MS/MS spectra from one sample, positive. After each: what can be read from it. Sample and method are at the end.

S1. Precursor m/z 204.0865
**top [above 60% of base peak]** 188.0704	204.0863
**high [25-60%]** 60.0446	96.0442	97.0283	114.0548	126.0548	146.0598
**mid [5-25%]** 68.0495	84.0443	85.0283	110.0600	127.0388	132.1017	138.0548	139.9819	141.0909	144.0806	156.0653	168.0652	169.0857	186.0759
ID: The ion is C8H14NO5+. tR 39 s.
Peaks: 204.0863 = C8H14NO5+ (precursor); 186.0759 = C8H12NO4+ (H2O lost); 168.0652 = C8H10NO3+ (2 H2O lost); 156.0653 = C7H10NO3+ (CH4O2 lost); 138.0548 = C7H8NO2+ (CH6O3 lost); 132.1017 = C6H14NO2+ (C2O3 lost); 127.0388 = C6H7O3+ (C2H7NO2 lost); 126.0548 = C6H8NO2+ (C2H6O3 lost); 114.0548 = C5H8NO2+ (C3H6O3 lost); 110.0600 = C6H8NO+ (C2H6O4 lost); 97.0283 = C5H5O2+; 96.0442 = C5H6NO+; 85.0283 = C4H5O2+; 84.0443 = C4H6NO+; 68.0495 = C4H6N+; 60.0446 = C2H6NO+

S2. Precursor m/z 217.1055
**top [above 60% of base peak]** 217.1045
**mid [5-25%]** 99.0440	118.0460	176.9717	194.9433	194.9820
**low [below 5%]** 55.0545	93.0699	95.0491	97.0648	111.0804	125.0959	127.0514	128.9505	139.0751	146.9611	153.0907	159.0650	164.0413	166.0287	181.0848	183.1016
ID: Precursor loses 2 H2O to 181.0848, CH2O2 + H2O to 153.0907. Low-mass fragments fit 159.0650 C7H11O4+, 125.0959 C8H13O+, 111.0804 C7H11O+, 99.0440 C5H7O2+, 97.0648 C6H9O+, 95.0491 C6H7O+, 93.0699 C7H9+, 55.0545 C4H7+. tR 51 s.

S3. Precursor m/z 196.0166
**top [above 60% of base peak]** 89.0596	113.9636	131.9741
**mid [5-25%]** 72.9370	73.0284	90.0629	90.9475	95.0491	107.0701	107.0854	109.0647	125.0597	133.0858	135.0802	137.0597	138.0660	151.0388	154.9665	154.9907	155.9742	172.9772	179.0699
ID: Likely metal adduct ion. tR 48 s.

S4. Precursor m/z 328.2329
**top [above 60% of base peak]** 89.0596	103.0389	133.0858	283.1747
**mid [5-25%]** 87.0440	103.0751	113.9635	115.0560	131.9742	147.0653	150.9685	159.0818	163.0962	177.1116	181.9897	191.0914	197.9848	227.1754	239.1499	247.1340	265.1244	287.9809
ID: Ion C14H34NO7+, likely [M+NH4]+ of C14H30O7; structure open. Likely class: Organooxygen compounds. tR 47 s.
Peaks: 283.1747 = C12H27O7+ (C2H7N lost); 177.1116 = C8H17O4+; 163.0962 = C7H15O4+; 147.0653 = C6H11O4+; 133.0858 = C6H13O3+; 103.0751 = C5H11O2+; 103.0389 = C4H7O3+; 89.0596 = C4H9O2+; 87.0440 = C4H7O2+
Chance of each structure for C14H30O7 [M+NH4]+: CCOCCOCCOCCOCCOCCOCCO: 31%; CCC(O)COCCOCCOCCOCCOCCO: 4%; none of these: 65%

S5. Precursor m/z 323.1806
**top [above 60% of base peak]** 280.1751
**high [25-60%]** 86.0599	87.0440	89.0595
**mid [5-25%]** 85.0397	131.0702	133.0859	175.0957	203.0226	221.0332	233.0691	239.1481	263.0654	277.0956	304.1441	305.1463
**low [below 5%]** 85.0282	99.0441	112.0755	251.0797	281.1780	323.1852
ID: Tentative formulas, best first: C13H27N2O7+ (score 0.34, explains 71%). Precursor loses HNCO to 280.1751. Low-mass fragments fit 133.0859 C6H13O3+, 131.0702 C6H11O3+, 89.0595 C4H9O2+, 87.0440 C4H7O2+, 86.0599 C4H8NO+, 85.0397 C3H5N2O+. Commonly read as 89.0595 (polyethylene glycol unit), though other structures fit. tR 47 s.

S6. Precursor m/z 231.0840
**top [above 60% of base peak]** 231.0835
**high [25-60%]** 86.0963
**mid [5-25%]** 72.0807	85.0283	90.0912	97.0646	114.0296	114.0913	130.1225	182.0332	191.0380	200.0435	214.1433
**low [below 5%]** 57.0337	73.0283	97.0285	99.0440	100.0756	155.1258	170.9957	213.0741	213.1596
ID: Precursor loses H2O to 213.0741. Low-mass fragments fit 100.0756 C5H10NO+, 73.0283 C3H5O2+, 72.0807 C4H10N+, 57.0337 C3H5O+. tR 42 s.

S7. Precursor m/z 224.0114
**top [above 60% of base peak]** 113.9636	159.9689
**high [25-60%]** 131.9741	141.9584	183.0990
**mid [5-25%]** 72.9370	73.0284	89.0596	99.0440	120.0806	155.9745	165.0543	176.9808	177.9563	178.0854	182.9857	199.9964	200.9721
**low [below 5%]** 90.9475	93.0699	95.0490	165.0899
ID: Likely iron adduct ion: FeC7H10N3O2+. tR 54 s.

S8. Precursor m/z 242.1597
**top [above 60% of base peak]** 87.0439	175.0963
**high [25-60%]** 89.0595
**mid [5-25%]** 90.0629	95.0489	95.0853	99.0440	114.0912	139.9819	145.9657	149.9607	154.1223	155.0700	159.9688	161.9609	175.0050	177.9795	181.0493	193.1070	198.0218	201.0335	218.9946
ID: Ion formula probably C9H24NO6+. tR 42 s.
Peaks: 193.1070 = C8H17O5+ (CH7NO lost); 175.0963 = C8H15O4+ (CH9NO2 lost); 114.0912 = C6H12NO+; 99.0440 = C5H7O2+; 95.0853 = C7H11+; 95.0489 = C6H7O+; 89.0595 = C4H9O2+; 87.0439 = C4H7O2+

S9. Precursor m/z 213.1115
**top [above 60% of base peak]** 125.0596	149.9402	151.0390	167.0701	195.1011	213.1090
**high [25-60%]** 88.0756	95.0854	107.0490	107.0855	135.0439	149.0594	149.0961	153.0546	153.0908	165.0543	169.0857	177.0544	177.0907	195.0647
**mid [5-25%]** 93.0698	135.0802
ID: Precursor loses H2O to 195.1011, C2H6O to 167.0701, C2H4O2 to 153.0908, CH2O2 + H2O to 149.0961. Low-mass fragments fit 153.0546 C8H9O3+, 149.0961 C10H13O+, 135.0802 C9H11O+, 125.0596 C7H9O2+, 107.0855 C8H11+, 107.0490 C7H7O+, 95.0854 C7H11+, 93.0698 C7H9+, 88.0756 C4H10NO+. tR 54 s.

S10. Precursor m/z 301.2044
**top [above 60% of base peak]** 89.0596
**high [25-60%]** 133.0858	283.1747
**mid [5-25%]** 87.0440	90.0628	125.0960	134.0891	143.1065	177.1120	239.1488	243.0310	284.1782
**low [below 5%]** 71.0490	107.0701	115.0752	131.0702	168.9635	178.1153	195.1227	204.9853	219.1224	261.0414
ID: Tentatively Hexaethylene glycol, OCCOCCOCCOCCOCCOCCO (C12H26O7, [M+NH4]+). What was isolated is the M+1 isotope of that ion. tR 51 s.

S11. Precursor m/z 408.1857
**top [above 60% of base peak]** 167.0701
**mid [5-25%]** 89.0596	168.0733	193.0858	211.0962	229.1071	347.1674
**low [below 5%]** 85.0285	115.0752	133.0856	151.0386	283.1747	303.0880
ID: Tentatively COc1cc(CC(O)CO)cc(OC)c1OC1OC(CO)C(O)C(O)C1O or a related isomer (C17H26O10, [M+NH4]+). tR 47 s.
Peaks: 229.1071 = C11H17O5+; 211.0962 = C11H15O4+; 193.0858 = C11H13O3+; 167.0701 = C9H11O3+; 89.0596 = C4H9O2+
Chance of each structure for C17H26O10 [M+NH4]+: COc1cc(CC(O)CO)cc(OC)c1OC1OC(CO)C(O)C(O)C1O: 51%; Todatriol glucoside, COc1cc(CC(O)COC2OC(CO)C(O)C(O)C2O)cc(O)c1OC: 10%; COc1cc(CC(O)COC2OC(CO)C(O)C(O)C2O)cc(OC)c1O: 6%; none of these: 33%

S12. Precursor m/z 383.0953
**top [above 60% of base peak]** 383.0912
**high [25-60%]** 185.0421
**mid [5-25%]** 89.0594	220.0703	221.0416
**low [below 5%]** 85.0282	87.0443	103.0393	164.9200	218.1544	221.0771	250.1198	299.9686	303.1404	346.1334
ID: Tentative formulas, best first: C15H20NaO10+ (score 0.09, explains 67%). Precursor loses C6H10O5 to 221.0416. Low-mass fragments fit 103.0393 C4H7O3+, 89.0594 C4H9O2+, 87.0443 C4H7O2+, 85.0282 C4H5O2+. Commonly read as 89.0594 (polyethylene glycol unit), though other structures fit. tR 50 s.

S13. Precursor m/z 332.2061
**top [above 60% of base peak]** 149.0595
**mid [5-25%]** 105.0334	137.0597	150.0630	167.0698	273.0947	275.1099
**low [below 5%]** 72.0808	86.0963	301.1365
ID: Ion C16H30NO6+, likely [M+NH4]+ of C16H26O6; structure open. A better scan would help confirm this. tR 45 s.
Peaks: 167.0698 = C9H11O3+; 149.0595 = C9H9O2+; 137.0597 = C8H9O2+; 105.0334 = C7H5O+

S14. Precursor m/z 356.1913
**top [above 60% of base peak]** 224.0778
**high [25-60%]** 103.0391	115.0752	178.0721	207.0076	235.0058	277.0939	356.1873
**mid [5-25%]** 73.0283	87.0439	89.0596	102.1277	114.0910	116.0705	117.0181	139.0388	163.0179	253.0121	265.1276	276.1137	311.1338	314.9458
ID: Ion formula probably C14H30NO9+. A better scan would help confirm this. tR 39 s.

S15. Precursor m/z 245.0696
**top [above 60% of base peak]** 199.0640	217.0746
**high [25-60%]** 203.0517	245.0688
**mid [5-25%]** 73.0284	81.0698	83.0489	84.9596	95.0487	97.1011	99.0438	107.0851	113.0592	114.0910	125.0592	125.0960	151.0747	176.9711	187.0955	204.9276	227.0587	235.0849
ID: Likely metal adduct ion. A better scan would help confirm this. tR 53 s.

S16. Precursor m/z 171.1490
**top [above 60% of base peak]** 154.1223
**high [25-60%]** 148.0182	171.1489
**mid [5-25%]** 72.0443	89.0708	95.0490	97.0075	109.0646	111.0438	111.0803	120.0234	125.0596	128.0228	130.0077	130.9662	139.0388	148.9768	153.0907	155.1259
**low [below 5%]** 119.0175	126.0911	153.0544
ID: Ion C9H19N2O+, likely [M+H]+ of C9H18N2O; structure open. tR 38 s.
Peaks: 171.1489 = C9H19N2O+ (precursor); 154.1223 = C9H16NO+ (NH3 lost); 126.0911 = C7H12NO+ (C2H7N lost); 111.0803 = C7H11O+ (C2H8N2 lost); 89.0708 = C3H9N2O+ (C6H10 lost); 72.0443 = C3H6NO+ (C6H13N lost)

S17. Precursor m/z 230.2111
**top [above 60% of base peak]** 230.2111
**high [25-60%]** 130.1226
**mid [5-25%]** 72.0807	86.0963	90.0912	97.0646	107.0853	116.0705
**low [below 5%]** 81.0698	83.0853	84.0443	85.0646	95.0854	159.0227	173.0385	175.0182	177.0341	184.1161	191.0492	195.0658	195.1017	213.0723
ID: Ion C13H28NO2+, likely [M+H]+ of C13H27NO2; structure open. tR 54 s.
Peaks: 230.2111 = C13H28NO2+ (precursor); 130.1226 = C7H16NO+; 116.0705 = C5H10NO2+; 107.0853 = C8H11+; 97.0646 = C6H9O+; 95.0854 = C7H11+; 90.0912 = C4H12NO+; 86.0963 = C5H12N+; 85.0646 = C5H9O+; 84.0443 = C4H6NO+; 83.0853 = C6H11+; 81.0698 = C6H9+; 72.0807 = C4H10N+

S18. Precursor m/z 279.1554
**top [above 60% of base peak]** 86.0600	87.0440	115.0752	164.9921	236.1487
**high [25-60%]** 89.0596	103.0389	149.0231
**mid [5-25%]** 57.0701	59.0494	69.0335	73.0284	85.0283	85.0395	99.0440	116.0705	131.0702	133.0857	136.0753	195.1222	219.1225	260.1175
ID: Ion formula probably C11H23N2O6+. A better scan would help confirm this. tR 42 s.
Peaks: 236.1487 = C10H22NO5+ (HNCO lost); 219.1225 = C10H19O5+ (CH4N2O lost); 195.1222 = C8H19O5+ (C3H4N2O lost); 149.0231 = C8H5O3+; 136.0753 = C8H10NO+; 133.0857 = C6H13O3+; 131.0702 = C6H11O3+; 116.0705 = C5H10NO2+; 115.0752 = C6H11O2+; 103.0389 = C4H7O3+; 99.0440 = C5H7O2+; 89.0596 = C4H9O2+; 87.0440 = C4H7O2+; 86.0600 = C4H8NO+; 85.0395 = C3H5N2O+; 85.0283 = C4H5O2+; 73.0284 = C3H5O2+; 69.0335 = C4H5O+; 59.0494 = C3H7O+; 57.0701 = C4H9+

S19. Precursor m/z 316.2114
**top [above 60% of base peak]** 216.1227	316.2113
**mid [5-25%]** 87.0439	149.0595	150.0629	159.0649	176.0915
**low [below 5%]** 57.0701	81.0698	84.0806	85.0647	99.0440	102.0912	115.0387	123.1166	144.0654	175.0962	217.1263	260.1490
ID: Tentatively COC(=O)CCC(=O)OCCN1C(C)(C)CC(O)CC1(C)C (C16H29NO5, [M+H]+). tR 38 s.
Peaks: 316.2113 = C16H30NO5+ (precursor); 216.1227 = C10H18NO4+; 176.0915 = C7H14NO4+; 159.0649 = C7H11O4+; 149.0595 = C9H9O2+; 123.1166 = C9H15+; 115.0387 = C5H7O3+; 102.0912 = C5H12NO+; 87.0439 = C4H7O2+; 85.0647 = C5H9O+
Chance of each structure for C16H29NO5 [M+H]+: COC(=O)CCC(=O)OCCN1C(C)(C)CC(O)CC1(C)C: 64%; C=C(CC(=O)OC)OOCCN1C(C)(C)CC(O)CC1(C)C: 6%; COC(=O)CCC(=O)OCCN1C(C)(C)CCC(O)C1(C)C: 3%; none of these: 27%

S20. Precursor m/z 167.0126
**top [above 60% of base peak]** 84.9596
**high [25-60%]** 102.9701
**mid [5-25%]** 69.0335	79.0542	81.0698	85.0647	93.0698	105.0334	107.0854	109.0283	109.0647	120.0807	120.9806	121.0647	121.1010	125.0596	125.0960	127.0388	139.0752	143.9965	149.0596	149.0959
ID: Likely calcium adduct ion: CaC5H7N2O2+. tR 44 s.

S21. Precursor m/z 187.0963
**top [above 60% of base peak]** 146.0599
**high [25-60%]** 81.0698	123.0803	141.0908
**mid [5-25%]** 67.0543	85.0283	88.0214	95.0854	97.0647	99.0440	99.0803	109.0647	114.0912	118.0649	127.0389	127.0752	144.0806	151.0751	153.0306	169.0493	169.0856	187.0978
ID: Ion C9H15O4+, likely [M+H]+ of C9H14O4; structure open. tR 47 s.
Peaks: 187.0978 = C9H15O4+ (precursor); 169.0856 = C9H13O3+ (H2O lost); 151.0751 = C9H11O2+ (2 H2O lost); 141.0908 = C8H13O2+ (CH2O2 lost); 127.0752 = C7H11O2+ (C2H4O2 lost); 127.0389 = C6H7O3+ (C3H8O lost); 123.0803 = C8H11O+ (CH2O2 + H2O lost); 109.0647 = C7H9O+ (C2H6O3 lost); 99.0803 = C6H11O+ (C3H4O3 lost); 99.0440 = C5H7O2+ (C4H8O2 lost); 97.0647 = C6H9O+ (C3H6O3 lost); 95.0854 = C7H11+ (C2H4O4 lost); 85.0283 = C4H5O2+; 81.0698 = C6H9+; 67.0543 = C5H7+

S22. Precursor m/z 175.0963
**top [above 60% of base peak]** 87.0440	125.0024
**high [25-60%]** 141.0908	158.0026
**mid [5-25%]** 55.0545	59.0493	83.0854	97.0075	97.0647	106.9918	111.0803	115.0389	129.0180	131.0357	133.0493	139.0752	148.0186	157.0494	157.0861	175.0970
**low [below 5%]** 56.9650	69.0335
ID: Ion C8H15O4+, likely [M+H]+ of C8H14O4; structure open. Some main peaks are unassigned, so the spectrum may be mixed. tR 46 s.

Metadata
Source given for the study: built environment
Instrument: Q Exactive
Preparation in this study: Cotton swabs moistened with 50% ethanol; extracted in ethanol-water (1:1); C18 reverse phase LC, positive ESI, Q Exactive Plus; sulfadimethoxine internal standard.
Material: linoleum surface swab
Extract: 50% ethanol
Setting: research building
Surface location: floor_Lab
Method: C18 positive ESI Q Exactive Plus
Dataset: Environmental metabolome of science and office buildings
